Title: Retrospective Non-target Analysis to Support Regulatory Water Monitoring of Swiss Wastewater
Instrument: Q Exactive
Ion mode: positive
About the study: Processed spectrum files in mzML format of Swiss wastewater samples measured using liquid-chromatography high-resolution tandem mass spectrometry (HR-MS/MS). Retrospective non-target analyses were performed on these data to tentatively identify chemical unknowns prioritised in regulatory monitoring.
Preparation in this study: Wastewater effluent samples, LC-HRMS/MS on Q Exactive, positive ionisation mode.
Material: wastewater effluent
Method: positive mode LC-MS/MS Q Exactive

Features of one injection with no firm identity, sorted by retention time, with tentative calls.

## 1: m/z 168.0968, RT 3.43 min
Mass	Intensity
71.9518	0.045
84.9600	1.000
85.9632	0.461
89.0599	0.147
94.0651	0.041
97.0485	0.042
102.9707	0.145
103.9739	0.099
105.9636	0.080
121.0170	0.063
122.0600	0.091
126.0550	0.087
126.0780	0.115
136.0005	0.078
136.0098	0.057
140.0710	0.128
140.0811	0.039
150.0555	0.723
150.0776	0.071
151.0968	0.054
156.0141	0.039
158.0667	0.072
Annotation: Not annotated.

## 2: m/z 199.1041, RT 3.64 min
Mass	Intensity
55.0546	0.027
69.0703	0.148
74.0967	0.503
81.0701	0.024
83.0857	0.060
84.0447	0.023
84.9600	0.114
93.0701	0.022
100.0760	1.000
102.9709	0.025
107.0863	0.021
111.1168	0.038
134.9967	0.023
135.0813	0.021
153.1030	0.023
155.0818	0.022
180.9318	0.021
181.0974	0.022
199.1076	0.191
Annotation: Small ions: 100.0760 C5H10NO+, 74.0967 C4H12N+, 69.0703 C5H9+.

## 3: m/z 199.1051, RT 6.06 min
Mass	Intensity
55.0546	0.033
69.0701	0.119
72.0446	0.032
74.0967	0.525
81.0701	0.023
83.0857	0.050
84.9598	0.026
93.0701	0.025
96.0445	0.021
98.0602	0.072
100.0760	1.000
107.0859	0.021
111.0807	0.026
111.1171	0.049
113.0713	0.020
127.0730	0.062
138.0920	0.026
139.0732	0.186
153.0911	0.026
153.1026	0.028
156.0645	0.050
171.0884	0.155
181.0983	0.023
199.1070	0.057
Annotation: Small ions: 100.0760 C5H10NO+, 74.0967 C4H12N+, 69.0701 C5H9+.

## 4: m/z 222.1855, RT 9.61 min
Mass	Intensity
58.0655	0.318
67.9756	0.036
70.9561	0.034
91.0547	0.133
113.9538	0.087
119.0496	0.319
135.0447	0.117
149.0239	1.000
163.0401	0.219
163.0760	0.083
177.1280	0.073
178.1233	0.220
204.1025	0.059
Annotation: Ion C14H24NO+, likely [M+H]+ of C14H23NO; structure open.

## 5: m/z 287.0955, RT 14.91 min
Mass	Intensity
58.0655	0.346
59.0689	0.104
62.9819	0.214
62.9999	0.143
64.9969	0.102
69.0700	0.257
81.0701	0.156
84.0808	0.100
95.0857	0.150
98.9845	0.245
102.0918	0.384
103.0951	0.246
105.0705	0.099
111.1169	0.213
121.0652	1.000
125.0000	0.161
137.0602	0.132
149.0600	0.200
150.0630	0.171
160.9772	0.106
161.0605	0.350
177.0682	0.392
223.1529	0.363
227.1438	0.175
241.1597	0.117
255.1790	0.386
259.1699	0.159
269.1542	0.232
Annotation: Tentatively Ethofumesate, CCOC1Oc2ccc(OS(C)(=O)=O)cc2C1(C)C or a related isomer (C13H18O5S, [M+H]+). Some main peaks are unassigned, so the spectrum may be mixed.

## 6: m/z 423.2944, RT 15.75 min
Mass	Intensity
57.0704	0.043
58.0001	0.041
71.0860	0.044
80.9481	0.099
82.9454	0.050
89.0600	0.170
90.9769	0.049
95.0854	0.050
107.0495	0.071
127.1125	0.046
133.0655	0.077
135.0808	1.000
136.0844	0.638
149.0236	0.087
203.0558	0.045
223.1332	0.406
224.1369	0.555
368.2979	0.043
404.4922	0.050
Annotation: Small ions: 135.0808 C9H11O+, 107.0495 C7H7O+, 89.0600 C4H9O2+. Commonly read as 89.0600 (polyethylene glycol unit), though other structures fit.

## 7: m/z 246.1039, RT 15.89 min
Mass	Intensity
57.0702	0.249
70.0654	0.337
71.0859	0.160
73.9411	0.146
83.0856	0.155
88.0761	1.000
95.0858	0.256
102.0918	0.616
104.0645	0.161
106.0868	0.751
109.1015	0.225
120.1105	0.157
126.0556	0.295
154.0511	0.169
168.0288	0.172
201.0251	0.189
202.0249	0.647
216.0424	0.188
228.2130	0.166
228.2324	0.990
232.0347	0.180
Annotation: Not annotated.

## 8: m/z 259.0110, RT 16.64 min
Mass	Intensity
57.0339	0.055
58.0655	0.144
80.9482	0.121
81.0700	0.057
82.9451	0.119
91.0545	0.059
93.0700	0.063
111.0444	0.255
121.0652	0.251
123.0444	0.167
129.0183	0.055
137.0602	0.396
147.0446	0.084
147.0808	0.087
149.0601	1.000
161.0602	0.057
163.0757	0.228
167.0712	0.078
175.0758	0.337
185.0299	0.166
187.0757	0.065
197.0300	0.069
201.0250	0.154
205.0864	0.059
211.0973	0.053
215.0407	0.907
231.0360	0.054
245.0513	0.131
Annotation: Small ions: 129.0183 C5H5O4+, 123.0444 C7H7O2+, 111.0444 C6H7O2+, 58.0655 C3H8N+, 57.0339 C3H5O+.
